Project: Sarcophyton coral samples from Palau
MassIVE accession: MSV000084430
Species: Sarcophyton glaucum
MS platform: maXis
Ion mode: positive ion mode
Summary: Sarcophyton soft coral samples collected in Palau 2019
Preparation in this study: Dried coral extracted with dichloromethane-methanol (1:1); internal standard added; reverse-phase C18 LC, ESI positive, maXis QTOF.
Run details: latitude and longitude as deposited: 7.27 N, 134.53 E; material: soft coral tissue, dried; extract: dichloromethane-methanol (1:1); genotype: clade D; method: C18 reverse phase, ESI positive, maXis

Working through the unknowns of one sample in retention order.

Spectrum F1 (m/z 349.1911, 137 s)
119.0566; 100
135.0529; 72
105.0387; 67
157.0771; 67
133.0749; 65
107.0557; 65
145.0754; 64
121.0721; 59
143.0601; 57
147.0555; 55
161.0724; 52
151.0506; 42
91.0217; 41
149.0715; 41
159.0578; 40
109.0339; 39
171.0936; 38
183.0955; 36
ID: No confident match or formula.

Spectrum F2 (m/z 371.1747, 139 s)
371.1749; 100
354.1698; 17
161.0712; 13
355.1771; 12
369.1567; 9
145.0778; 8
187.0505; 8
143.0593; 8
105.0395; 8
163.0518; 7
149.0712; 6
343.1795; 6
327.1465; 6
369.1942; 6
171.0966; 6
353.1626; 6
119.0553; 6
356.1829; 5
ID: Neutral losses: H2O to 353.1626, CO to 343.1795.

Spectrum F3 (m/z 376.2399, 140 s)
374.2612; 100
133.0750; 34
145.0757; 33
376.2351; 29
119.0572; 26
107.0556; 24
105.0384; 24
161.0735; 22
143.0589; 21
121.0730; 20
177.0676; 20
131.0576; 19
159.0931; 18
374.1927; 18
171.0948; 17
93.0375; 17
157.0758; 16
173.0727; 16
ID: No annotation.

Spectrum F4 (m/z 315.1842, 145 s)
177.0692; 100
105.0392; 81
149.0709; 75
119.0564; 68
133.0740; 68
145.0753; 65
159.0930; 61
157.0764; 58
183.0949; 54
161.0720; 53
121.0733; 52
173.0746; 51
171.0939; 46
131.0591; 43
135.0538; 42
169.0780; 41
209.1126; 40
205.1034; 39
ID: Unassigned.

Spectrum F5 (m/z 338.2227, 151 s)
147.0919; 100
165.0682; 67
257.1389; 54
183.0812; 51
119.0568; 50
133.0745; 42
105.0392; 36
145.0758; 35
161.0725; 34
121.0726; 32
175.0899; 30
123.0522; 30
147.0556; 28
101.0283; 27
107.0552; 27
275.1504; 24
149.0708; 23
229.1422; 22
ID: Unassigned.

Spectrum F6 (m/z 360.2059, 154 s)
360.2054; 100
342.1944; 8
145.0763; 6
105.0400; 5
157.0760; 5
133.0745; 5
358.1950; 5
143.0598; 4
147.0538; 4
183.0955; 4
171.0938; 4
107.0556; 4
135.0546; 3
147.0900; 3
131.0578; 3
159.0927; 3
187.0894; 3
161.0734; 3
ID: Neutral losses: H2O to 342.1944.

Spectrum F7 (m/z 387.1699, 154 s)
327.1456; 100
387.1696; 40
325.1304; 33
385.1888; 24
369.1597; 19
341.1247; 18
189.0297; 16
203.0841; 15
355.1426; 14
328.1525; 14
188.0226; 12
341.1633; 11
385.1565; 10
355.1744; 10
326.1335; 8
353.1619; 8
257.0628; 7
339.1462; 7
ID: Likely metal adduct ion. Estimated probability 0.51.

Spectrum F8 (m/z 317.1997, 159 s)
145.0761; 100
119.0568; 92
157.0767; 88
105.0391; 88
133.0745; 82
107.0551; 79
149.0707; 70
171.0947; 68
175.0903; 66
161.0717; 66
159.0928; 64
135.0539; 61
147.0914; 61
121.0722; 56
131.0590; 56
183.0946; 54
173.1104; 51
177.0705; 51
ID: Not annotated.

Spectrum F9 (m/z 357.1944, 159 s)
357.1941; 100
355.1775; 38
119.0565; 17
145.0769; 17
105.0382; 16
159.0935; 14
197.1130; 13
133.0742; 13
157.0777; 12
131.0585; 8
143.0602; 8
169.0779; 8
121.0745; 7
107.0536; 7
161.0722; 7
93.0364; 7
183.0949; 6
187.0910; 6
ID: Not annotated.

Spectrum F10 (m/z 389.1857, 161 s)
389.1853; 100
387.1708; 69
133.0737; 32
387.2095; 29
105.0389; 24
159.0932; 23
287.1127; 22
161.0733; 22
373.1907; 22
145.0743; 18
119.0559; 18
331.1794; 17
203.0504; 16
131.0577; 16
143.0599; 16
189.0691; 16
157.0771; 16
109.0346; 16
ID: Unknown.

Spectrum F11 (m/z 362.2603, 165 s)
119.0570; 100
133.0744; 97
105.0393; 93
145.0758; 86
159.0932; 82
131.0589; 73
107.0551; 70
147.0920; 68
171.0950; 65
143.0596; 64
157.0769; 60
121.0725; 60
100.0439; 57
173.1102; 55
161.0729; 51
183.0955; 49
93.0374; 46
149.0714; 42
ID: No annotation.

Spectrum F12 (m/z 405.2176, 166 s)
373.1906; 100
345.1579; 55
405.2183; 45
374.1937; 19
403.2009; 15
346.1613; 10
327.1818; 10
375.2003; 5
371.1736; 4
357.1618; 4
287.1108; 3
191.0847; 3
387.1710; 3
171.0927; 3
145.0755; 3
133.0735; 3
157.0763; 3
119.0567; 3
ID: Neutral losses: CH4O to 373.1906. Formula candidates: C17H33N4O5S+, score 0.11.

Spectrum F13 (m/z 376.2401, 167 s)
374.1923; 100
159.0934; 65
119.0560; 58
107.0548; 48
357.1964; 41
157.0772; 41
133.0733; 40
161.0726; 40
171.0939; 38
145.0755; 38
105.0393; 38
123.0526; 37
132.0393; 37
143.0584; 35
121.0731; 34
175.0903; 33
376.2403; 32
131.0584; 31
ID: Unknown.

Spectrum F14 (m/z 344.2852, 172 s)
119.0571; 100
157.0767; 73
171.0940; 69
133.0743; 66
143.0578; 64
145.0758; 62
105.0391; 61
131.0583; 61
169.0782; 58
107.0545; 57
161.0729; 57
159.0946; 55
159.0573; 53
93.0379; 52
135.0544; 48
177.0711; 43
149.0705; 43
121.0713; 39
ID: No annotation.

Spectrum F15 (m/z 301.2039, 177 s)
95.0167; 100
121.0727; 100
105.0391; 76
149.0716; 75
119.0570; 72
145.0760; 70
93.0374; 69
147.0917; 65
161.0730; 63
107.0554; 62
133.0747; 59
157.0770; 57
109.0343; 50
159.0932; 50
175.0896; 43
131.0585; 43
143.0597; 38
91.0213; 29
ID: Unassigned.

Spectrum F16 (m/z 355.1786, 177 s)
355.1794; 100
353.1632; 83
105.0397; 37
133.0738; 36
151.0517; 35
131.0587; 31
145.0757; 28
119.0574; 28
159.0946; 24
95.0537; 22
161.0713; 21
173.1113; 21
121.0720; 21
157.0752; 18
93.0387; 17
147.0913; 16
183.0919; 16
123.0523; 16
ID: No annotation.

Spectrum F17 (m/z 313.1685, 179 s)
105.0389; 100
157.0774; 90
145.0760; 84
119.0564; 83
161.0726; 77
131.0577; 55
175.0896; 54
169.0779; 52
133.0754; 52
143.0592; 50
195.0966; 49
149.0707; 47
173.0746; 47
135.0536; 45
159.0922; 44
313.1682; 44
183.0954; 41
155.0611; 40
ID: Unknown.

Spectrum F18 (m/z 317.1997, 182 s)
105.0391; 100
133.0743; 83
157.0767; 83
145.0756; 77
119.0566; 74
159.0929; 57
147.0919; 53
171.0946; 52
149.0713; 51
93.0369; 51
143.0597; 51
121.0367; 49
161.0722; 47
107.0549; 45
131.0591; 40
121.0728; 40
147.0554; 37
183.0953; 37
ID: No annotation.

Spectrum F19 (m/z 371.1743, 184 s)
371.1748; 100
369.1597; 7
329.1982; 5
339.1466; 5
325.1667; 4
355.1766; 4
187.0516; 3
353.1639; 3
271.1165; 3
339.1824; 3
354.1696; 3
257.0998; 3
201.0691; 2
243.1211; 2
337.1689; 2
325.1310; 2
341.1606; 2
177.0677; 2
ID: Neutral losses: H2O to 353.1639, CH4O to 339.1466, C2H6O to 325.1310.

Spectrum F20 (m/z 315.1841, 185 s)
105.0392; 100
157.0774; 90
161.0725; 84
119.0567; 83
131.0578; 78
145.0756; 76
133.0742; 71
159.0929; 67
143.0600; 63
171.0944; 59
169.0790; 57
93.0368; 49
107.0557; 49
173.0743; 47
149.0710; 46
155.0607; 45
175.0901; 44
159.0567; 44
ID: Fragments with one fitting formula: 155.0607 C10H7N2+.

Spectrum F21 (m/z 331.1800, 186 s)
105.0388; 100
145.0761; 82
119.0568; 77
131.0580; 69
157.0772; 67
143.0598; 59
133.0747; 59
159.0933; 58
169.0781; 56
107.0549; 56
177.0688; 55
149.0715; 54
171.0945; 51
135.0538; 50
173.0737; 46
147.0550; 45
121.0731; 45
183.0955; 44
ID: No annotation.

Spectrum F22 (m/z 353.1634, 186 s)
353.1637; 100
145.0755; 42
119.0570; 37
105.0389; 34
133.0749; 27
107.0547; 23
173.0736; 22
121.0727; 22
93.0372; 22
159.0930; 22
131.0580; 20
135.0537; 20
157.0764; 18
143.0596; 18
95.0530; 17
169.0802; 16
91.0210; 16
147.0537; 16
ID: Unassigned.

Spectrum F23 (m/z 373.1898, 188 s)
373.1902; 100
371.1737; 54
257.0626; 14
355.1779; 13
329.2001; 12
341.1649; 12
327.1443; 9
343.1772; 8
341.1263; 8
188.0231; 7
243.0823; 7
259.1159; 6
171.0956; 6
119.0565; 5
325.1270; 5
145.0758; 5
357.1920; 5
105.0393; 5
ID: Neutral losses: H2O to 355.1779, CO2 to 329.2001.

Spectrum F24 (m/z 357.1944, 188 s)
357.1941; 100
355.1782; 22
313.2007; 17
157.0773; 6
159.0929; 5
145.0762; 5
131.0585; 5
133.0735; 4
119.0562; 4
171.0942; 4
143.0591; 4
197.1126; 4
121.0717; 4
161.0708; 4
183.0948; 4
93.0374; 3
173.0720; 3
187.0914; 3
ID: Unknown.

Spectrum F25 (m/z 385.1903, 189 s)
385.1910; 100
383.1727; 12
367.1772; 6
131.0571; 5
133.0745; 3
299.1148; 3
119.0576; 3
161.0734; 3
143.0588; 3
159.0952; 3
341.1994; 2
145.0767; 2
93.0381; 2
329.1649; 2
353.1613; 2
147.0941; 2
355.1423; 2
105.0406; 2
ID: Best ion formula, uncertain: C25H25N2O2+. This scan alone may not settle the call.
